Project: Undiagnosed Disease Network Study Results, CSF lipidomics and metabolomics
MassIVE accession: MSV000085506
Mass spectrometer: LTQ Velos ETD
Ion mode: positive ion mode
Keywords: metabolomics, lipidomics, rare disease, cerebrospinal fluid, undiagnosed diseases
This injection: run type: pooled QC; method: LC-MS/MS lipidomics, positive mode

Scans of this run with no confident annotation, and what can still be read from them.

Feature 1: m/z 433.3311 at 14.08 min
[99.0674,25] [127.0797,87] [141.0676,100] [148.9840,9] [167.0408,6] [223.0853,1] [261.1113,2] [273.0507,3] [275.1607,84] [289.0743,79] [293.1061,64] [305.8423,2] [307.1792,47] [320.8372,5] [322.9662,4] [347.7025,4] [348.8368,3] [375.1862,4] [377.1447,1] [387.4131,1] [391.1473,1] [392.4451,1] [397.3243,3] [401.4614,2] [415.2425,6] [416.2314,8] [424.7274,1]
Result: Ion formula probably C27H45O4+. A better scan would help confirm this. Some main peaks are unassigned, so the spectrum may be mixed.

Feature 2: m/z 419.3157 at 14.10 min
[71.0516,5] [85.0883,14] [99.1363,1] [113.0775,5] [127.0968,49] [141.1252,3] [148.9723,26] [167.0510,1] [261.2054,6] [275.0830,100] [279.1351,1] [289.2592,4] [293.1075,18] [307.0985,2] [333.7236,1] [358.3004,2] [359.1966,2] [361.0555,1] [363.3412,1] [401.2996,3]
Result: Composition C26H43O4+; not identified further. A better scan would help confirm this. Some main peaks are unassigned, so the spectrum may be mixed.

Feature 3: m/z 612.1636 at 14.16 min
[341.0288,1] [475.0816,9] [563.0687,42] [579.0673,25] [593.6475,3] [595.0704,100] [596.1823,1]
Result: Likely siloxane background ion. A better scan would help confirm this. Estimated probability 0.93.

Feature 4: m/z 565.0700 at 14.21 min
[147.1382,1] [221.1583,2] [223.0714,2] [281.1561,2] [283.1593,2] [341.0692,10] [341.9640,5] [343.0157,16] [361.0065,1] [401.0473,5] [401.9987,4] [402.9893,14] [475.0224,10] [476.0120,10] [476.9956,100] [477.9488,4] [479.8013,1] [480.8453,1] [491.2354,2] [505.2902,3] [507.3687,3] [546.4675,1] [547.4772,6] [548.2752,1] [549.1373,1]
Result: Likely siloxane background ion. A better scan would help confirm this. Estimated probability 0.93.

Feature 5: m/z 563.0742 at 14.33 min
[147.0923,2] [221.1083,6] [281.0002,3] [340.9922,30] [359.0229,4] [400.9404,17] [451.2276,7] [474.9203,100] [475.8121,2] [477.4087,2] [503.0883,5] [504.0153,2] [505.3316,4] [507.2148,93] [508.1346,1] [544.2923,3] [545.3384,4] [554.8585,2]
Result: Likely siloxane background ion. A better scan would help confirm this. Estimated probability 0.93.

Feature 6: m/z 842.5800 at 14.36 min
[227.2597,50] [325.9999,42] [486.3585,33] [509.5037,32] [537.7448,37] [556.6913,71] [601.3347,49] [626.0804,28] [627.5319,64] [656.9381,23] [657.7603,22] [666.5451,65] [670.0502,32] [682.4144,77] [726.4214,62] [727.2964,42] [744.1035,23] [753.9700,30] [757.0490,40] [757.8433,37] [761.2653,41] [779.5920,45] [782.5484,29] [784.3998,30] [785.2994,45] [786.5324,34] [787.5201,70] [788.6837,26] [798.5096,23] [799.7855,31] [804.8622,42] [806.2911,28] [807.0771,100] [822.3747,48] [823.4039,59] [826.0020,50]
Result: Ion formula probably C50H76N5O6+. Another ion of the same compound would help confirm this. Some main peaks are unassigned, so the spectrum may be mixed.

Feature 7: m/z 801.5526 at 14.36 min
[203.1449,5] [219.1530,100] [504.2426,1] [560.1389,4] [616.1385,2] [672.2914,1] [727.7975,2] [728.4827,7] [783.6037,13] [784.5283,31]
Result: Ion formula probably C48H73N4O6+. A better scan would help confirm this. Some main peaks are unassigned, so the spectrum may be mixed.

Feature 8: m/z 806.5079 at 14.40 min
[241.1552,7](C12H21N2O3+) [370.1713,49](C29H22+•) [588.3301,100](C34H47NNaO6+)
Result: Ion C48H69N3NaO6+, likely [M+Na]+ of C48H69N3O6; structure open. A better scan would help confirm this. Estimated probability 0.75.
Ranked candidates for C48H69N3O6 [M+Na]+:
Irganox 3114, CC(C)(C)c1cc(Cn2c(=O)n(Cc3cc(C(C)(C)C)c(O)c(C(C)(C)C)c3)c(=O)n(Cc3cc(C(C)(C)C)c(O)c(C(C)(C)C)c3)c2=O)cc(C(C)(C)C)c1O (0.30)
not listed (0.70)

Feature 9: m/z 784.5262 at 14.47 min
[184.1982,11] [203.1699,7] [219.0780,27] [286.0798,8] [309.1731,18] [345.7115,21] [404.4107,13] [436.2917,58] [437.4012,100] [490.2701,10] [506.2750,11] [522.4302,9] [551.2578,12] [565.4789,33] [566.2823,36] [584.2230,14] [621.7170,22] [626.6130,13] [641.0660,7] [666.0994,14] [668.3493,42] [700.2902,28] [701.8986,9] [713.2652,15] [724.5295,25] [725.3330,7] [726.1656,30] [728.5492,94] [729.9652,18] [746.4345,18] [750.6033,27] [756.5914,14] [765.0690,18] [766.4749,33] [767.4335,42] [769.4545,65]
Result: Ion formula probably C48H70N3O6+. Another ion of the same compound would help confirm this. Some main peaks are unassigned, so the spectrum may be mixed.

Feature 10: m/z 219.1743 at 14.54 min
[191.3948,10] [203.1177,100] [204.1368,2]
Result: Ion formula probably C15H23O+. A better scan would help confirm this. Some main peaks are unassigned, so the spectrum may be mixed.

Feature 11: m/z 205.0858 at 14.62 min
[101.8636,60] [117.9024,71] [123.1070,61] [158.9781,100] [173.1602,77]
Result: Ion formula probably C12H13O3+.

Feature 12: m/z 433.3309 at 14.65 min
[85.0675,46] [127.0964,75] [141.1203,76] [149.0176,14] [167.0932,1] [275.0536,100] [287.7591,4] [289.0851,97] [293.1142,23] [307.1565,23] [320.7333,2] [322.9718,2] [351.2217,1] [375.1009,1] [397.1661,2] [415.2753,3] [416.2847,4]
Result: Composition C27H45O4+; not identified further. A better scan would help confirm this. Some main peaks are unassigned, so the spectrum may be mixed.

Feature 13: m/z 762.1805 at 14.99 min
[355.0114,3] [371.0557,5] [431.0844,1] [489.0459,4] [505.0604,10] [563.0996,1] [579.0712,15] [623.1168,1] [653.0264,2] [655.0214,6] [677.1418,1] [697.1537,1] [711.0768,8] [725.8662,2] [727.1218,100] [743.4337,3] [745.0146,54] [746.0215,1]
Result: Likely siloxane background ion. A better scan would help confirm this. Estimated probability 0.93.

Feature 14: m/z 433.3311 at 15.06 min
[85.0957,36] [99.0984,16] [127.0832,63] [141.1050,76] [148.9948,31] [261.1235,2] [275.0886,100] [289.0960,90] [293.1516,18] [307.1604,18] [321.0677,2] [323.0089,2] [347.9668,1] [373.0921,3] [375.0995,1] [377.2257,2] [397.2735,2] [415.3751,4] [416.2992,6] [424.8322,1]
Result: Ion formula probably C27H45O4+. A better scan would help confirm this. Some main peaks are unassigned, so the spectrum may be mixed.

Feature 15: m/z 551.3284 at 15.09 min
[327.0781,3] [383.1412,29](C22H24O4P+ (C12H24 lost)) [439.2035,100](C26H32O4P+ (C8H16 lost)) [495.2665,17](C30H40O4P+ (C4H8 lost))
Result: Tentatively bis(2,4-ditert-butylphenyl) phenyl phosphate, CC(C)(C)c1ccc(OP(=O)(Oc2ccccc2)Oc2ccc(C(C)(C)C)cc2C(C)(C)C)c(C(C)(C)C)c1 (C34H47O4P, [M+H]+). Estimated probability 0.55.
Ranked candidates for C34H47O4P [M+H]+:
bis(2,4-ditert-butylphenyl) phenyl phosphate, CC(C)(C)c1ccc(OP(=O)(Oc2ccccc2)Oc2ccc(C(C)(C)C)cc2C(C)(C)C)c(C(C)(C)C)c1 (0.55)
not listed (0.45)

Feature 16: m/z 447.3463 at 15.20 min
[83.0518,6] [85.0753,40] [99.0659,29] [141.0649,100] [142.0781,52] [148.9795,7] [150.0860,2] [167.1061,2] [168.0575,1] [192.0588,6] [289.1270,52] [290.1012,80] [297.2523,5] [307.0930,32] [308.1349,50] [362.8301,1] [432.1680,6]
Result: Ion formula probably C28H47O4+. A better scan would help confirm this. Some main peaks are unassigned, so the spectrum may be mixed.
